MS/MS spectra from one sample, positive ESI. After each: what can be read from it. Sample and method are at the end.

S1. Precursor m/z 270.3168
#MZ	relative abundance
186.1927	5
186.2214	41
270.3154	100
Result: Composition C18H40N+; not identified further. Class: Organonitrogen compounds. This scan alone may not settle the call. (p = 0.95). tR 10.7 min.
Assigned peaks: m/z 270.3154 C18H40N+ (precursor); m/z 186.2214 C12H28N+ loss of C6H12

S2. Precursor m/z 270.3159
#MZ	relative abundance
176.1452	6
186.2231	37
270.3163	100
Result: Composition C18H40N+; not identified further. This scan alone may not settle the call. tR 10.7 min.

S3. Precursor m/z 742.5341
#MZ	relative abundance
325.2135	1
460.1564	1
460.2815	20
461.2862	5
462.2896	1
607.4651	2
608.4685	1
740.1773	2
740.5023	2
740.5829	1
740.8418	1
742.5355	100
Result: Ion formula probably C39H78NNaO8P+. This scan alone may not settle the call. (p = 0.63). tR 11.0 min.

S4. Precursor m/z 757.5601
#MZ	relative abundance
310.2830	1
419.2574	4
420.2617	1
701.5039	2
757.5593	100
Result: Ion formula probably C44H78NaO8+. Another ion of the same compound would help confirm this. tR 10.4 min.

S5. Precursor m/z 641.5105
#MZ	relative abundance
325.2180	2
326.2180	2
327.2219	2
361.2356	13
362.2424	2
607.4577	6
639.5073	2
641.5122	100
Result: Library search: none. Formula candidates: C36H69N2O7+, score 0.21. tR 11.0 min.

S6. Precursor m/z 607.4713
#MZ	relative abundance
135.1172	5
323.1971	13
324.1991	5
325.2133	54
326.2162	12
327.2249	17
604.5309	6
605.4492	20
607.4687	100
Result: Likely formula C38H64O4 ([M+Na]+, ion C38H64NaO4+). tR 10.5 min.

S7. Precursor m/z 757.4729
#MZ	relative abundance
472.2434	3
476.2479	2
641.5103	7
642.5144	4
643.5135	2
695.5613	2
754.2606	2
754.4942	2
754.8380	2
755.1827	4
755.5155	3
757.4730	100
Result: Ion formula probably C38H70NaO13+. Another ion of the same compound would help confirm this. tR 11.1 min.

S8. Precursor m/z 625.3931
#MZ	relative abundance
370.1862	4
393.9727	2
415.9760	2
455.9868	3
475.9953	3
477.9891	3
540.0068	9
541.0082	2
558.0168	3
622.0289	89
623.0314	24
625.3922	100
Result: Composition C32H58NaO10+; not identified further. Another ion of the same compound would help confirm this. Much of the strong signal is not assigned to this ion. tR 10.7 min.

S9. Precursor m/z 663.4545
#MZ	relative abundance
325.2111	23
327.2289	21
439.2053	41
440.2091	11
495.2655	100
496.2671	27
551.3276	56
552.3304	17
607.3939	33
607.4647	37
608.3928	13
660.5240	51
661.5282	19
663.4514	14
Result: Likely Tris(2,4-di-tert-butylphenyl)phosphate, CC(C)(C)c1ccc(OP(=O)(Oc2ccc(C(C)(C)C)cc2C(C)(C)C)Oc2ccc(C(C)(C)C)cc2C(C)(C)C)c(C(C)(C)C)c1 (C42H63O4P, [M+H]+). Class: Organic phosphoric acids and derivatives. (p = 0.79). tR 10.9 min.
Candidates for C42H63O4P [M+H]+, with the chance of each: Tris(2,4-di-tert-butylphenyl)phosphate, CC(C)(C)c1ccc(OP(=O)(Oc2ccc(C(C)(C)C)cc2C(C)(C)C)Oc2ccc(C(C)(C)C)cc2C(C)(C)C)c(C(C)(C)C)c1: 0.79; not listed: 0.21
Assigned peaks: m/z 663.4514 C42H64O4P+ (precursor); m/z 607.3939 C38H56O4P+ loss of C4H8; m/z 551.3276 C34H48O4P+ loss of C8H16; m/z 495.2655 C30H40O4P+ loss of C12H24; m/z 439.2053 C26H32O4P+

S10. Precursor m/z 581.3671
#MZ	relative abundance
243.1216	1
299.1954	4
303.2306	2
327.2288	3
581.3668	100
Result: Likely formula C30H54O9 ([M+Na]+, ion C30H54NaO9+). Another ion of the same compound would help confirm this. (p = 0.84). tR 10.9 min.
Assigned peaks: m/z 581.3668 C30H54NaO9+ (precursor); m/z 327.2288 C20H32NaO2+; m/z 303.2306 C18H32NaO2+; m/z 243.1216 C10H20NaO5+

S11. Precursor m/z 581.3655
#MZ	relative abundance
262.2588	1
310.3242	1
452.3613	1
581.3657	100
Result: Ion formula probably C30H54NaO9+. Another ion of the same compound would help confirm this. tR 10.3 min.

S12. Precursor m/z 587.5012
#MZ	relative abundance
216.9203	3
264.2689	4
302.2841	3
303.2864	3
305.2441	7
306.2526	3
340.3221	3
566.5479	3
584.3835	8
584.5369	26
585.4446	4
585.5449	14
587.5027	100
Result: Reads as inorganic or metal-containing ion. (p = 0.80). tR 10.7 min.

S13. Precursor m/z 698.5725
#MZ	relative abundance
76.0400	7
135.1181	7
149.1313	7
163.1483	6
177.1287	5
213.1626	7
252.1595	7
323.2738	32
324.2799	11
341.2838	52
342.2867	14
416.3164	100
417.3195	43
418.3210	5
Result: [M+H]+ of C44H75NO5; a weak lead is CCCCCCCCC=CCCCCCCCC(=O)OC1CCC2(C)C(CCC3C2CCC2(C)C(C(C)CCC(=O)NCC(=O)O)CCC32)C1 or something close to it. Class: Steroids and steroid derivatives. (p = 0.64). tR 11.0 min.
Candidates for C44H75NO5 [M+H]+, with the chance of each: CCCCCCCCC=CCCCCCCCC(=O)OC1CCC2(C)C(CCC3C2CCC2(C)C(C(C)CCC(=O)NCC(=O)O)CCC32)C1: 0.64; not listed: 0.36
Assigned peaks: m/z 416.3164 C26H42NO3+; m/z 341.2838 C24H37O+; m/z 323.2738 C24H35+; m/z 252.1595 C14H22NO3+; m/z 177.1287 C12H17O+; m/z 163.1483 C12H19+; m/z 76.0400 C2H6NO2+

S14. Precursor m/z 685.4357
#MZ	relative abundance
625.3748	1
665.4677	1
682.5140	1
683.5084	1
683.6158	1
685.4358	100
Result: Composition C42H63NaO4P+; not identified further. Another ion of the same compound would help confirm this. tR 10.8 min.

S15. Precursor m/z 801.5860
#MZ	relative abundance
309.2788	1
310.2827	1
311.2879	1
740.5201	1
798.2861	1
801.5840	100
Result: Ion formula probably C46H82NaO9+. Another ion of the same compound would help confirm this. tR 10.4 min.

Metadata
Species: Homo sapiens
Acquired on: maXis
Preparation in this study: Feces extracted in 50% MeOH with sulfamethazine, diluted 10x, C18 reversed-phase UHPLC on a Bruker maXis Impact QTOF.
Method: C18 RP-UHPLC, Bruker maXis Impact
Extract: 50% methanol
Clinical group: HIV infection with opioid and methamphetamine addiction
Treatment: with buffer
Material: feces
Study: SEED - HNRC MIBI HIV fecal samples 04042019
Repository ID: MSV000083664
